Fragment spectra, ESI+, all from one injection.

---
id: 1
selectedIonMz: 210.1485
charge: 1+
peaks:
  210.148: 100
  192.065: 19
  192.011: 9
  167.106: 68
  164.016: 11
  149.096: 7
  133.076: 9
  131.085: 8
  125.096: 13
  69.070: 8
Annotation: The ion is C12H20NO2+. This scan alone may not settle the call. (p = 0.97). Observed at 154 s.
Peak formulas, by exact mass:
  69.070: C5H9+
  125.096: C8H13O+
  131.085: C10H11+
  149.096: C10H13O+
  167.106: C10H15O2+
  210.148: C12H20NO2+ (precursor)

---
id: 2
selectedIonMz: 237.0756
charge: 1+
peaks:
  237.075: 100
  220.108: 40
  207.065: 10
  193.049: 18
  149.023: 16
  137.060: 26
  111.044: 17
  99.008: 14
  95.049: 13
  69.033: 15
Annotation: Ion C12H13O5+, likely [M+H]+ of C12H12O5; structure open. (p = 0.75). Observed at 154 s.
Peak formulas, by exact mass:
  69.033: C4H5O+
  95.049: C6H7O+
  99.008: C4H3O3+
  111.044: C6H7O2+
  137.060: C8H9O2+
  149.023: C8H5O3+
  193.049: C10H9O4+
  207.065: C11H11O4+
  237.075: C12H13O5+ (precursor)
Candidates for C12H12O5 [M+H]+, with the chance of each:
  0.22 Radicinin, CC=Cc1cc2c(c(=O)o1)C(=O)C(O)C(C)O2
  0.78 none of these

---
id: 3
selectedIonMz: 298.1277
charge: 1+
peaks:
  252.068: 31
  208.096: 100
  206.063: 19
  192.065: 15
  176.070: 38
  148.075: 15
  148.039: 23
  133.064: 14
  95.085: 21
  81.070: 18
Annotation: Tentative composition C14H20NO6+. (p = 0.77). Observed at 155 s.
Peak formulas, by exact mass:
  81.070: C6H9+
  95.085: C7H11+
  133.064: C9H9O+
  148.039: C8H6NO2+
  148.075: C9H10NO+
  176.070: C10H10NO2+
  192.065: C10H10NO3+
  208.096: C11H14NO3+

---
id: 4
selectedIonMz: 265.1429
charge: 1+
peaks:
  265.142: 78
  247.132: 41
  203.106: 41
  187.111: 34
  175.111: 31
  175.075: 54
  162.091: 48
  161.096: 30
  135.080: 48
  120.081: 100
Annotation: Precursor loses H2O to 247.132. Fragments with one fitting formula: 135.080 C9H11O+, 120.081 C8H10N+. Observed at 155 s.

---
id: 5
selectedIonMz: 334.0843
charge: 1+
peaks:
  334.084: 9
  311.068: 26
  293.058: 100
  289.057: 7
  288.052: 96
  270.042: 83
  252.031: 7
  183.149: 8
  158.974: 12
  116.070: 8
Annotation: Fragments with one fitting formula: 116.070 C5H10NO2+. Observed at 155 s.

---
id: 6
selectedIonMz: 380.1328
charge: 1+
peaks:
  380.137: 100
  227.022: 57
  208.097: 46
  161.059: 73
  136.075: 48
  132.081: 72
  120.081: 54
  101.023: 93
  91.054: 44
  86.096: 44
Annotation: Candidate ion formulas, none certain: C18H22NO8+ 0.76. If C18H22NO8+: peaks explained: 208.097 C11H14NO3+, 161.059 C10H9O2+, 101.023 C4H5O3+, 91.054 C7H7+. Observed at 156 s.

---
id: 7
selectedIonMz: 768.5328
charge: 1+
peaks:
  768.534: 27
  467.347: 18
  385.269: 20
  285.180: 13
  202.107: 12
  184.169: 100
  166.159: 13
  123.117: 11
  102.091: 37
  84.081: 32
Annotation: Fragments with one fitting formula: 166.159 C11H20N+, 123.117 C9H15+, 102.091 C5H12NO+, 84.081 C5H10N+. Observed at 156 s.

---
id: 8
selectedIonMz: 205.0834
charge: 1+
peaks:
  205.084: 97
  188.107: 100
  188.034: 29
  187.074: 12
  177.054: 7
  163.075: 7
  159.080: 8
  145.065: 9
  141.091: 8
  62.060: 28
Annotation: Tentative composition C10H14NaO3+. This scan alone may not settle the call. Observed at 157 s.

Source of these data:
Instrument: Q Exactive
Study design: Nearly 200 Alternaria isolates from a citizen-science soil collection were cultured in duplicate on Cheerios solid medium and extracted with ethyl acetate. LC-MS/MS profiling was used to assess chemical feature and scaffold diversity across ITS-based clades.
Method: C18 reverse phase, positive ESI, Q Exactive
Run type: pooled QC
Dataset: Chemical and Genetic Fungal Diversity
